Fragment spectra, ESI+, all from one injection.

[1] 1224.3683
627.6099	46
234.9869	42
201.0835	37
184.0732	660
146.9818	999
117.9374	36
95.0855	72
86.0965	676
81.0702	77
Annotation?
Fragments with one fitting formula: 95.0855 C7H11+, 86.0965 C5H12N+, 81.0702 C6H9+. tR 8.5 min.

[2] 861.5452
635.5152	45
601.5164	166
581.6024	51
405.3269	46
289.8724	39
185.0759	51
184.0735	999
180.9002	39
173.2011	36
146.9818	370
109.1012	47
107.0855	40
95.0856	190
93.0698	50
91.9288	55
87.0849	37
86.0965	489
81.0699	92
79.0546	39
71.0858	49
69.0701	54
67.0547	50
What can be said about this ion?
Fragments with one fitting formula: 95.0856 C7H11+, 86.0965 C5H12N+, 81.0699 C6H9+, 69.0701 C5H9+. tR 7.4 min.

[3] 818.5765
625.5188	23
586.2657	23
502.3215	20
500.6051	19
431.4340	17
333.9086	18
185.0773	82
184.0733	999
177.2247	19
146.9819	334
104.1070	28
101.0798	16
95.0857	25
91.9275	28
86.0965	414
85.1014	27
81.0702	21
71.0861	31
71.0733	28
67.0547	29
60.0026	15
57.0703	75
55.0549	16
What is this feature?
Fragments with one fitting formula: 86.0965 C5H12N+, 57.0703 C4H9+. tR 7.1 min.

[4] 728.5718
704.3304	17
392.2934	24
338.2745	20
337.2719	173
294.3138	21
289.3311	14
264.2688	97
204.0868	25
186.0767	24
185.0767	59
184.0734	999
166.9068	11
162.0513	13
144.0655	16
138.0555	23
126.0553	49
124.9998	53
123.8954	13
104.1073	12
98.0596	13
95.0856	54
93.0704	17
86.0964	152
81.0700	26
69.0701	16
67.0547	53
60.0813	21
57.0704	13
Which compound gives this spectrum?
Fragments with one fitting formula: 95.0856 C7H11+, 86.0964 C5H12N+, 67.0547 C5H7+. tR 7.4 min.

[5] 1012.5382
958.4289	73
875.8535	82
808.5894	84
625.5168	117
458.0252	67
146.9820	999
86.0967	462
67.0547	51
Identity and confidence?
Fragments with one fitting formula: 86.0967 C5H12N+, 67.0547 C5H7+. Commonly read as 86.0967 (leucine or isoleucine immonium), though other structures fit. tR 7.4 min.

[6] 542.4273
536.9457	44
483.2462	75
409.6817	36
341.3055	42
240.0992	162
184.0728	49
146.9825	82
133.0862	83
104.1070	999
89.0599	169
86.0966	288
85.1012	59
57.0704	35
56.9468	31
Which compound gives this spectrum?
Ion formula probably C27H60NO9+. A better scan would help confirm this. Estimated probability 0.81. tR 6.8 min.
Fragment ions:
  m/z 133.0862 C6H13O3+
  m/z 89.0599 C4H9O2+
  m/z 85.1012 C6H13+

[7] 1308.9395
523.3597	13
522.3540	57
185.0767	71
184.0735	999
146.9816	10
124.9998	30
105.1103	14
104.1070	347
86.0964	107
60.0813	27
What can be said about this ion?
Fragments with one fitting formula: 104.1070 C5H14NO+, 86.0964 C5H12N+. Commonly read as 104.1070 (choline), though other structures fit. tR 6.5 min.

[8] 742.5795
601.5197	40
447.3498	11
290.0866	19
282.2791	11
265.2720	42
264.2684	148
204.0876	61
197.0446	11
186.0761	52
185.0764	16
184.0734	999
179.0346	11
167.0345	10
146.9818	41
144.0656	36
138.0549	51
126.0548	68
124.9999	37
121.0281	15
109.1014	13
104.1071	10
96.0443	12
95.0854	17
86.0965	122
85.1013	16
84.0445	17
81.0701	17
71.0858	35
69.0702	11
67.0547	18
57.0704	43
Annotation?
Fragments with one fitting formula: 138.0549 C7H8NO2+, 126.0548 C6H8NO2+, 86.0965 C5H12N+. tR 7.4 min.

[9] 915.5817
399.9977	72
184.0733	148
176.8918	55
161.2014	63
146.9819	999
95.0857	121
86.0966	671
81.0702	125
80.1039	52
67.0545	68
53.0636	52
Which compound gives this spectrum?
Fragments with one fitting formula: 95.0857 C7H11+, 86.0966 C5H12N+, 81.0702 C6H9+, 67.0545 C5H7+. tR 7.3 min.

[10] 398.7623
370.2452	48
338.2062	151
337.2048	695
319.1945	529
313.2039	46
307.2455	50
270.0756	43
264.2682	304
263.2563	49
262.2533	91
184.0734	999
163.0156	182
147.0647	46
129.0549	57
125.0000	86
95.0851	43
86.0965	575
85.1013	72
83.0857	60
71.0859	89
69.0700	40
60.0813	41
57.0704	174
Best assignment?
Fragments with one fitting formula: 129.0549 C6H9O3+, 86.0965 C5H12N+, 85.1013 C6H13+, 83.0857 C6H11+, 71.0859 C5H11+, 57.0704 C4H9+. tR 8.6 min.

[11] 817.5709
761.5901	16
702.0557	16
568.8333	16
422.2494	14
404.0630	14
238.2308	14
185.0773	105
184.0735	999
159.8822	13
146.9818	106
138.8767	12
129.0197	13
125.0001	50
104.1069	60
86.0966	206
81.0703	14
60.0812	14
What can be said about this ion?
Fragments with one fitting formula: 104.1069 C5H14NO+, 86.0966 C5H12N+. tR 6.9 min.

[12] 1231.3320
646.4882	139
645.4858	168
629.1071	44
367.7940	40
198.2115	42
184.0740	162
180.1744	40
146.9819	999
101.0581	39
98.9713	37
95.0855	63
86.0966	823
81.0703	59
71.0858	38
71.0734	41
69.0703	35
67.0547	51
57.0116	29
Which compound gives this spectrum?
Fragments with one fitting formula: 95.0855 C7H11+, 86.0966 C5H12N+, 81.0703 C6H9+, 67.0547 C5H7+. tR 9.4 min.

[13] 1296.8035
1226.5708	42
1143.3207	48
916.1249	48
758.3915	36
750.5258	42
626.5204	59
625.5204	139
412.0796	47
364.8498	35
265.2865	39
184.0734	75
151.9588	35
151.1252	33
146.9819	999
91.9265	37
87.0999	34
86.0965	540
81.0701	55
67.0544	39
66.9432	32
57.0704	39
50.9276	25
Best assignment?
Fragments with one fitting formula: 86.0965 C5H12N+, 81.0701 C6H9+. tR 7.5 min.
